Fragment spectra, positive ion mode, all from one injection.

dict(title="F1", selected_ion_mz=333.0630, charge_state="1+", mzs=np.array([105.0336, 149.0600, 150.0632, 333.0633]), intensities=np.array([4, 37, 6, 100]), assignment=["C7H5O+", "C9H9O2+", "", "C12H14N4NaO4S+ (precursor)"])
Call: Likely Sulfadimethoxine, COc1cc(NS(=O)(=O)c2ccc(N)cc2)nc(OC)n1 (C12H14N4O4S, [M+Na]+). Class: Benzene and substituted derivatives. Another ion of the same compound would help confirm this. Estimated probability 0.74. Observed at 3.3 min.

dict(title="F2", selected_ion_mz=337.1049, charge_state="1+", mzs=np.array([56.9970, 79.9573, 89.9554, 101.0599, 107.0858, 179.9034, 202.0132, 255.2013, 337.1051]), intensities=np.array([5, 5, 6, 25, 6, 6, 7, 6, 100]), assignment=["C2HO2+", "", "", "C5H9O2+", "C8H11+", "", "", "", "C18H18NaO5+ (precursor)"])
Call: Ion C18H18NaO5+, likely [M+Na]+ of C18H18O5; structure open. Estimated probability 0.74. Observed at 3.3 min.

dict(title="F3", selected_ion_mz=315.1230, charge_state="1+", mzs=np.array([105.0337, 149.0600, 150.0633]), intensities=np.array([16, 100, 10]), assignment=["C7H5O+ benzoyl", "C9H9O2+ (piece *CCOC(=O)c1ccccc1)", ""])
Call: Likely Diethylene glycol dibenzoate, O=C(OCCOCCOC(=O)c1ccccc1)c1ccccc1 (C18H18O5, [M+H]+). Estimated probability 0.84. Observed at 3.3 min.
Chance of each structure for C18H18O5 [M+H]+: 84% Diethylene glycol dibenzoate, O=C(OCCOCCOC(=O)c1ccccc1)c1ccccc1; 16% other

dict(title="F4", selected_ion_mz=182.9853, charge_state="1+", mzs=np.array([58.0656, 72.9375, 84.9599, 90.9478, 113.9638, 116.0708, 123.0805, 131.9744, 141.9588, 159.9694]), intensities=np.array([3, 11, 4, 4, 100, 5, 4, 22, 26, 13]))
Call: Reads as inorganic or metal-containing ion. Estimated probability 0.80. Observed at 3.3 min.

dict(title="F5", selected_ion_mz=211.1330, charge_state="1+", mzs=np.array([57.0340, 58.0656, 67.0547, 71.0494, 80.9481, 81.0701, 85.0650, 93.0702, 95.0856, 97.0649, 99.0441, 99.0805, 105.0336, 106.0370, 107.0856, 109.0649, 109.1012, 111.0806, 113.0597, 123.0805, 133.1014, 135.0803, 135.1168, 149.0599, 150.0633, 151.1120, 193.1221, 195.1383]), intensities=np.array([3, 4, 3, 5, 5, 5, 8, 4, 7, 5, 5, 5, 48, 3, 4, 5, 6, 5, 7, 4, 6, 14, 5, 100, 9, 9, 4, 5]), assignment=["", "", "", "C4H7O+", "", "C6H9+", "C5H9O+", "", "C7H11+", "C6H9O+", "C5H7O2+", "C6H11O+", "C7H5O+", "", "C8H11+", "C7H9O+", "C8H13+", "C7H11O+", "C6H9O2+ (loss of C6H10O)", "C8H11O+ (loss of C4H8O2)", "C10H13+ (loss of C2H6O3)", "C9H11O+ (loss of C3H8O2)", "C10H15+ (loss of C2H4O3)", "C9H9O2+ (loss of C3H10O)", "", "C10H15O+ (loss of C2H4O2)", "C12H17O2+ (loss of H2O)", ""])
Call: Composition C12H19O3+; not identified further. A better scan would help confirm this. Estimated probability 0.98. Observed at 3.3 min.

dict(title="F6", selected_ion_mz=145.1224, charge_state="1+", mzs=np.array([57.0704, 62.9295, 67.0546, 69.0702, 81.0700, 100.1121, 103.9557, 109.1013, 110.1046, 121.9662, 123.9645]), intensities=np.array([6, 3, 24, 16, 6, 7, 4, 100, 10, 16, 5]), assignment=["C4H9+ (loss of C4H8O2)", "", "C5H7+ (loss of C3H10O2)", "C5H9+ (loss of C3H8O2)", "C6H9+ (loss of C2H8O2)", "", "", "C8H13+ (loss of 2 H2O)", "", "", ""])
Call: Ion C8H17O2+, likely [M+H]+ of C8H16O2; structure open. Estimated probability 0.89. Observed at 3.3 min.

dict(title="F7", selected_ion_mz=239.1281, charge_state="1+", mzs=np.array([57.0340, 58.0657, 59.0497, 60.0813, 73.0288, 89.0598, 93.0699, 101.0599, 105.0336, 106.0370, 109.1013, 111.0804, 123.0805, 133.1015, 135.0441, 137.0598, 146.0732, 147.0681, 149.0599, 161.0965, 163.0755, 163.1123, 164.0789, 181.0497, 181.0837, 195.1384, 222.1467, 226.0868]), intensities=np.array([6, 8, 48, 15, 6, 15, 6, 13, 100, 7, 6, 5, 30, 6, 10, 8, 5, 8, 46, 6, 87, 10, 8, 14, 7, 7, 7, 6]), assignment=["C3H5O+", "", "C3H7O+", "", "C3H5O2+", "C4H9O2+", "C7H9+", "C5H9O2+", "C7H5O+", "", "C8H13+", "C7H11O+", "C8H11O+", "C10H13+", "C8H7O2+", "C8H9O2+", "", "", "C9H9O2+ (loss of C4H10O2)", "C11H13O+ (loss of C2H6O3)", "C10H11O2+ (loss of C3H8O2)", "C11H15O+ (loss of C2H4O3)", "", "C9H9O4+ (loss of C4H10)", "", "C12H19O2+ (loss of CO2)", "", ""])
Call: Best ion formula, uncertain: C13H19O4+. Estimated probability 0.71. Observed at 3.4 min.

dict(title="F8", selected_ion_mz=215.1281, charge_state="1+", mzs=np.array([55.0548, 57.0340, 59.0496, 67.0547, 69.0703, 80.9481, 81.0703, 83.0856, 90.9767, 93.0701, 95.0856, 97.0650, 99.0442, 99.0805, 101.0599, 109.1012, 111.0441, 121.1012, 123.0805, 124.0838, 133.1012, 135.1168, 137.0962, 155.0703, 158.9283, 161.1327, 173.0812, 181.1222]), intensities=np.array([13, 12, 9, 15, 16, 50, 14, 9, 20, 14, 28, 48, 13, 9, 9, 21, 21, 11, 100, 9, 9, 10, 13, 26, 9, 17, 25, 11]), assignment=["C4H7+", "C3H5O+", "C3H7O+", "C5H7+", "C5H9+", "", "C6H9+", "C6H11+", "", "C7H9+", "C7H11+", "C6H9O+", "C5H7O2+", "C6H11O+", "C5H9O2+", "C8H13+", "C6H7O2+", "C9H13+ (loss of C2H6O4)", "C8H11O+ (loss of C3H8O3)", "", "C10H13+ (loss of CH6O4)", "C10H15+ (loss of CH4O4)", "C9H13O+ (loss of C2H6O3)", "C8H11O3+ (loss of C3H8O)", "", "", "C8H13O4+ (loss of C3H6)", ""])
Call: Ion C11H19O4+, likely [M+H]+ of C11H18O4; structure open. Estimated probability 0.76. Observed at 3.4 min.
Chance of each structure for C11H18O4 [M+H]+: 12% COC1OC2(C)CC3CCCCC31OO2; 88% other

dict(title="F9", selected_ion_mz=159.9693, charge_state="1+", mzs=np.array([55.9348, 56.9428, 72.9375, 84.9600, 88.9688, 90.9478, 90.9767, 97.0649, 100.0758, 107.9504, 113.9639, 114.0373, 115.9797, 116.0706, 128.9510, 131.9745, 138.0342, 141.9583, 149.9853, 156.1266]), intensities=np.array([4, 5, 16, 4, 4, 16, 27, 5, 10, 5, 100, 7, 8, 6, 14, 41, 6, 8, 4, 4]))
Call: Reads as inorganic or metal-containing ion. Estimated probability 0.80. Observed at 3.4 min.

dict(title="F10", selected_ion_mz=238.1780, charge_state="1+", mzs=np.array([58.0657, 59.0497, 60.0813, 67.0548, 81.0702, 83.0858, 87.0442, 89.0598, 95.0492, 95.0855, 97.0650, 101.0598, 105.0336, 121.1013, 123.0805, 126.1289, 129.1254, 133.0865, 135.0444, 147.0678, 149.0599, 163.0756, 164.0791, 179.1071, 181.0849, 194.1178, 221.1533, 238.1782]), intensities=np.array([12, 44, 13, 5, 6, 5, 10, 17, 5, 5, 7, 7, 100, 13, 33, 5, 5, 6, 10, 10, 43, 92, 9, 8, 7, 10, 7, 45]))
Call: Composition C12H25NNaO2+; not identified further. Another ion of the same compound would help confirm this. Observed at 3.4 min.

dict(title="F11", selected_ion_mz=191.1643, charge_state="1+", mzs=np.array([57.0705, 58.0657, 59.0497, 73.0288, 100.0246, 105.9632, 110.0088, 128.0194, 133.0652, 146.0297, 146.0603, 147.0636, 151.0354]), intensities=np.array([15, 5, 100, 42, 4, 4, 8, 38, 9, 3, 11, 3, 3]), assignment=["C4H9+", "", "C3H7O+", "C3H5O2+", "", "", "", "", "", "", "", "", ""])
Call: Ion C10H23O3+, likely [M+H]+ of C10H22O3; structure open. Class: Organooxygen compounds. Estimated probability 0.86. Observed at 3.5 min.

dict(title="F12", selected_ion_mz=276.1446, charge_state="1+", mzs=np.array([55.0548, 79.0545, 97.0650, 98.0683, 105.0184, 115.0755, 129.0184, 133.0497, 139.0755, 157.0498, 157.0862, 158.0896]), intensities=np.array([5, 7, 100, 8, 4, 24, 6, 7, 5, 53, 37, 4]), assignment=["C4H7+", "C6H7+", "C6H9O+", "", "C3H5O4+", "C6H11O2+", "C5H5O4+", "C5H9O4+", "C8H11O2+", "C7H9O4+", "C8H13O3+", ""])
Call: Ion C12H22NO6+, likely [M+NH4]+ of C12H18O6; structure open. Estimated probability 0.73. Observed at 3.5 min.

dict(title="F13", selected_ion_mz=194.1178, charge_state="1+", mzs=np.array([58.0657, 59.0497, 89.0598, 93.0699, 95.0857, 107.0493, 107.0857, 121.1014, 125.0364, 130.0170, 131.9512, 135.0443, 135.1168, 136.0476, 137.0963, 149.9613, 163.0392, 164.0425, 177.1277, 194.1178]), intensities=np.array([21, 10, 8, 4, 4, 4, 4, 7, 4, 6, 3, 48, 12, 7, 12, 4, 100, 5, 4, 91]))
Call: Ion C11H16NO2+, likely [M+H]+ of C11H15NO2; structure open. Observed at 3.5 min.

dict(title="F14", selected_ion_mz=294.1550, charge_state="1+", mzs=np.array([59.0496, 90.9768, 105.0184, 129.0184, 133.0497, 157.0498, 158.0532, 158.9643, 171.1382, 203.0916, 237.0914]), intensities=np.array([4, 29, 3, 7, 4, 100, 8, 10, 5, 13, 4]), assignment=["", "", "", "C5H5O4+", "C5H9O4+", "C7H9O4+", "", "", "C10H19O2+", "C9H15O5+ (loss of C3H9NO2)", ""])
Call: Likely Triethyl citrate, CCOC(=O)CC(O)(CC(=O)OCC)C(=O)OCC (C12H20O7, [M+NH4]+). Class: Carboxylic acids and derivatives. Estimated probability 0.88. Observed at 3.5 min.
Chance of each structure for C12H20O7 [M+NH4]+: 88% Triethyl citrate, CCOC(=O)CC(O)(CC(=O)OCC)C(=O)OCC; 12% other

dict(title="F15", selected_ion_mz=277.1286, charge_state="1+", mzs=np.array([80.9481, 81.0701, 97.0649, 98.0684, 105.0183, 127.0755, 129.0182, 133.0499, 139.0756, 141.0912, 157.0498, 158.0531, 201.1124]), intensities=np.array([4, 8, 100, 8, 6, 10, 6, 10, 3, 5, 65, 4, 30]), assignment=["", "C6H9+", "C6H9O+", "", "C3H5O4+", "C7H11O2+", "C5H5O4+", "C5H9O4+", "", "C8H13O2+", "C7H9O4+", "", "C10H17O4+ (loss of C2H4O3)"])
Call: Tentatively Triethyl citrate, CCOC(=O)CC(O)(CC(=O)OCC)C(=O)OCC or a related isomer (C12H20O7, [M+H]+). Estimated probability 0.69. Observed at 3.5 min.
Chance of each structure for C12H20O7 [M+H]+: 28% Triethyl citrate, CCOC(=O)CC(O)(CC(=O)OCC)C(=O)OCC; 72% other

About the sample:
Instrument: Q Exactive
Method: C18 positive mode DDA Q Exactive
Run type: blank
Title: Maternal Infant Mouse Antibiotics
